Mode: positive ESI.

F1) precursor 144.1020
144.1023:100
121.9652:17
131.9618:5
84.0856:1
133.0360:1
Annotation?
Composition C7H14NO2+; not identified further. It comes off at 0.3 min.

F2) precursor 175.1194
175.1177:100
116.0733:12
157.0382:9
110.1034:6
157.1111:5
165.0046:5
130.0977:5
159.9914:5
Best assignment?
Ion formula probably C6H15N4O2+. It comes off at 0.3 min.

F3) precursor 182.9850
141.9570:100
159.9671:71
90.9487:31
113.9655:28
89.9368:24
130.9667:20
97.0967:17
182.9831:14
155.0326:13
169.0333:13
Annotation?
Likely inorganic or metal-containing ion. (p = 0.80). It comes off at 0.4 min.

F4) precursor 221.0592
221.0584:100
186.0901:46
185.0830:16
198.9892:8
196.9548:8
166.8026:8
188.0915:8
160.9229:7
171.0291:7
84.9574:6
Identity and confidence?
Composition C10H10ClN4+; not identified further. A better scan would help confirm this. It comes off at 1.2 min.

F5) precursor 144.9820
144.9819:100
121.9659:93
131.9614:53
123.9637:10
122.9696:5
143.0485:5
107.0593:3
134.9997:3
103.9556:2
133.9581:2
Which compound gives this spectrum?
Likely inorganic or metal-containing ion. (p = 0.80). It comes off at 1.4 min.

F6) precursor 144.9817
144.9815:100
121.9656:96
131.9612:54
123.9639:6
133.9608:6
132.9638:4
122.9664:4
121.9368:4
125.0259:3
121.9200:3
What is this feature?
Likely inorganic or metal-containing ion. (p = 0.80). It comes off at 1.9 min.

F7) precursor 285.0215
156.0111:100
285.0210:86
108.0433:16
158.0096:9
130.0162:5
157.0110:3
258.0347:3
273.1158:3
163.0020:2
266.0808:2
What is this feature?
[M+H]+ of C10H9ClN4O2S, probably Sulfachloropyridazine, Nc1ccc(S(=O)(=O)Nc2ccc(Cl)nn2)cc1. (p = 0.86). It comes off at 2.3 min.
Possible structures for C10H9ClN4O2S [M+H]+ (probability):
  86% Sulfachloropyridazine, Nc1ccc(S(=O)(=O)Nc2ccc(Cl)nn2)cc1
  4% Sulfaclozine, Nc1ccc(S(=O)(=O)Nc2cncc(Cl)n2)cc1
  10% other
Peak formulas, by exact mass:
  108.0433 C6H6NO+
  130.0162 C4H5ClN3+ (piece *Nc1ccc(Cl)nn1)
  156.0111 C6H6NO2S+ (piece *S(=O)(=O)c1ccc(N)cc1)
  285.0210 C10H10ClN4O2S+ precursor

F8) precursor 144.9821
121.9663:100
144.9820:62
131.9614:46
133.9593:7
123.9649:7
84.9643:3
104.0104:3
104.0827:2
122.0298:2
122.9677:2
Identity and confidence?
Likely inorganic or metal-containing ion. (p = 0.80). It comes off at 2.3 min.

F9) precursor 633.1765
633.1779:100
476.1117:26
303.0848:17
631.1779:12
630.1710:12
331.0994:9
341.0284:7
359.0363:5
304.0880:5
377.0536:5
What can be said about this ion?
Ion formula probably C28H34NaO15+. (p = 0.68). It comes off at 2.8 min.
Possible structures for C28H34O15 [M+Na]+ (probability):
  10% Hesperidin, COc1ccc(C2CC(=O)c3c(O)cc(OC4OC(COC5OC(C)C(O)C(O)C5O)C(O)C(O)C4O)cc3O2)cc1O
  4% Clematin, COc1cc(C2CC(=O)c3c(O)cc(OC4OC(COC5OC(C)C(O)C(O)C5O)C(O)C(O)C4O)cc3O2)ccc1O
  86% other

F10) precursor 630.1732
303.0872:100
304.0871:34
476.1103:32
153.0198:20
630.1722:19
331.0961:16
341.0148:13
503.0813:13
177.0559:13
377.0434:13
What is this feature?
No annotation. It comes off at 2.8 min.

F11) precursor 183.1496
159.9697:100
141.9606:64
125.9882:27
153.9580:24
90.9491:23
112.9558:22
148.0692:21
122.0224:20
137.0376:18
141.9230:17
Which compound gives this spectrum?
Ion formula probably C10H19N2O+. A better scan would help confirm this. Some main peaks are unassigned, so the spectrum may be mixed. It comes off at 3.0 min.

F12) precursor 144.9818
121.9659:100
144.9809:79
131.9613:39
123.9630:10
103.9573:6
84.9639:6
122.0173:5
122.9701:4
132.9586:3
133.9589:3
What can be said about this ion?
Likely inorganic or metal-containing ion. (p = 0.80). It comes off at 3.1 min.

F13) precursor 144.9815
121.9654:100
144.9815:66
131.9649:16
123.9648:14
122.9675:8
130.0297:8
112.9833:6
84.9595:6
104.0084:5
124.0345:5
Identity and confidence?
Likely inorganic or metal-containing ion. (p = 0.80). It comes off at 3.8 min.

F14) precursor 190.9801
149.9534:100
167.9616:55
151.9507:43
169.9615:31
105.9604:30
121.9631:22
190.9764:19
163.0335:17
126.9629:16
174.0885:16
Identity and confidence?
Likely inorganic or metal-containing ion. A better scan would help confirm this. (p = 0.77). It comes off at 3.8 min.

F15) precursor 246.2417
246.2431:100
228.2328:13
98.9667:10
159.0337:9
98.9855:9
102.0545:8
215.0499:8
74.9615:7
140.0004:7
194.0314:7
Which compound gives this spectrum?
Ion formula probably C14H32NO2+. A better scan would help confirm this. It comes off at 4.3 min.

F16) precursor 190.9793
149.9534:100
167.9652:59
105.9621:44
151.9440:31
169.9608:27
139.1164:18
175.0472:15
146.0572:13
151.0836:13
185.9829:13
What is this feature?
Likely inorganic or metal-containing ion. A better scan would help confirm this. (p = 0.78). It comes off at 4.3 min.

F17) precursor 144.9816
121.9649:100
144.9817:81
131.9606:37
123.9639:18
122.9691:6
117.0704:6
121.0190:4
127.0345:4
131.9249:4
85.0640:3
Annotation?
Likely inorganic or metal-containing ion. (p = 0.80). It comes off at 4.4 min.

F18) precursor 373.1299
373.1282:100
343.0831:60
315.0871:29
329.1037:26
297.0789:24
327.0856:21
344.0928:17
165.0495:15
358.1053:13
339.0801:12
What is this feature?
[M+H]+ of C20H20O7; probably Sinensetin, COc1ccc(-c2cc(=O)c3c(OC)c(OC)c(OC)cc3o2)cc1OC or a near isomer. It comes off at 4.8 min.

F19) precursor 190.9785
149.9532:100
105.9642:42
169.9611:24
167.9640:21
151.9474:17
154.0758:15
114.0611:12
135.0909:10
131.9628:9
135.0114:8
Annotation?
Likely inorganic or metal-containing ion. A better scan would help confirm this. (p = 0.78). It comes off at 4.9 min.

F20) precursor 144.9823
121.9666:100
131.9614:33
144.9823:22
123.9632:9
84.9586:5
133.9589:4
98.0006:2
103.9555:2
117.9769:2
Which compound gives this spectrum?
Likely inorganic or metal-containing ion. (p = 0.80). It comes off at 5.1 min.

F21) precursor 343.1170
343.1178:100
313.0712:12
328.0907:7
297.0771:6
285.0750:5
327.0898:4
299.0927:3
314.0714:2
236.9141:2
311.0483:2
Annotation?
C19H19O6+; most likely C19H18O6 as [M+H]+. No structure assigned. (p = 0.81). It comes off at 5.3 min.
Peak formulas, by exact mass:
  285.0750 C16H13O5+
  297.0771 C17H13O5+
  299.0927 C17H15O5+
  313.0712 C17H13O6+
  343.1178 C19H19O6+ precursor

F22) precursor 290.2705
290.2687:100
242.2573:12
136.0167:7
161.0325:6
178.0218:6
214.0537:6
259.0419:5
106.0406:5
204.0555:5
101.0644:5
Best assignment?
Ion formula probably C16H36NO3+. A better scan would help confirm this. It comes off at 5.5 min.

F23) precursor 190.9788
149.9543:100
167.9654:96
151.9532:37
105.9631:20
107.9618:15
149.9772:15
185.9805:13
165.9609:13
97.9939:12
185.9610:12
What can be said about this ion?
Likely inorganic or metal-containing ion. A better scan would help confirm this. (p = 0.78). It comes off at 5.5 min.

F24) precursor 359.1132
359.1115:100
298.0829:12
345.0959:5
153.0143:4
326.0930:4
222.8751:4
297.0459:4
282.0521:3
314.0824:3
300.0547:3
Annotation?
Ion formula probably C19H19O7+. It comes off at 5.6 min.

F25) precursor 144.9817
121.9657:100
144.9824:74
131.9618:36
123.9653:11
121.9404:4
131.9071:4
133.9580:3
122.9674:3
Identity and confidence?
Likely inorganic or metal-containing ion. (p = 0.80). It comes off at 5.7 min.

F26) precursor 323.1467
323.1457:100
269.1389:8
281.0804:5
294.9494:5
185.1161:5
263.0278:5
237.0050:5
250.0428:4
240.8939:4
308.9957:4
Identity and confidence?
Composition C15H24NaO6+; not identified further. Another ion of the same compound would help confirm this. It comes off at 5.7 min.

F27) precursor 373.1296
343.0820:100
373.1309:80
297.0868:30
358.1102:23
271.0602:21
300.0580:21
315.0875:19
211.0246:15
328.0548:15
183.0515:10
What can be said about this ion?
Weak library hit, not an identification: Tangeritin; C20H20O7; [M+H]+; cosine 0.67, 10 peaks. It comes off at 5.7 min.

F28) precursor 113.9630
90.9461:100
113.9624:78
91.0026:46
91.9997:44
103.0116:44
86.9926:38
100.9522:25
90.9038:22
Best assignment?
Likely inorganic or metal-containing ion. A better scan would help confirm this. (p = 0.55). It comes off at 5.8 min.

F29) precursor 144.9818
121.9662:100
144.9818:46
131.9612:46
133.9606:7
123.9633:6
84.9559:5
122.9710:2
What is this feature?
Likely inorganic or metal-containing ion. (p = 0.80). It comes off at 6.1 min.

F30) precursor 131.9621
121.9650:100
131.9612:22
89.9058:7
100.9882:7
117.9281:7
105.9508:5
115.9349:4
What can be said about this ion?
Likely inorganic or metal-containing ion. A better scan would help confirm this. (p = 0.65). It comes off at 6.3 min.

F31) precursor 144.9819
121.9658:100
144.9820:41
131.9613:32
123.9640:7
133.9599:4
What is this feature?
Likely inorganic or metal-containing ion. (p = 0.80). It comes off at 6.5 min.

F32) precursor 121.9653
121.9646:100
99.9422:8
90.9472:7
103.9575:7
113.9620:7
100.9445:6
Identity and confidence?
Likely inorganic or metal-containing ion. A better scan would help confirm this. (p = 0.70). It comes off at 6.6 min.

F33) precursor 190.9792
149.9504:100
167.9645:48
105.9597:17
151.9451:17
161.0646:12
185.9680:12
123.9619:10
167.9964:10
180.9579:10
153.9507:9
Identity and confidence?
Likely inorganic or metal-containing ion. A better scan would help confirm this. (p = 0.78). It comes off at 6.7 min.

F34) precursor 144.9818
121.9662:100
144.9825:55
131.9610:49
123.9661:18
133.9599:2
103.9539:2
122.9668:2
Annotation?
Likely inorganic or metal-containing ion. (p = 0.80). It comes off at 7.0 min.

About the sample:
Organism: Citrus sinensis
Mass spectrometer: maXis 4G
Material: leaf
Strain: Valencia orange
Extract: ethanol
Study: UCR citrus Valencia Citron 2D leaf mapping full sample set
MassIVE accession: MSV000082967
